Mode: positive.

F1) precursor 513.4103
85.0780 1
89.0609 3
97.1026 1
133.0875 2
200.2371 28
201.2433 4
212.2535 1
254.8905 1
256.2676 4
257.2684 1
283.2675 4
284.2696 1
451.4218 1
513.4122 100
Ion formula C28H58NaO6+; adduct and structure open. Another ion of the same compound would help confirm this. RT 9.3 min.

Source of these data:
Acquired on: Q Exactive
Study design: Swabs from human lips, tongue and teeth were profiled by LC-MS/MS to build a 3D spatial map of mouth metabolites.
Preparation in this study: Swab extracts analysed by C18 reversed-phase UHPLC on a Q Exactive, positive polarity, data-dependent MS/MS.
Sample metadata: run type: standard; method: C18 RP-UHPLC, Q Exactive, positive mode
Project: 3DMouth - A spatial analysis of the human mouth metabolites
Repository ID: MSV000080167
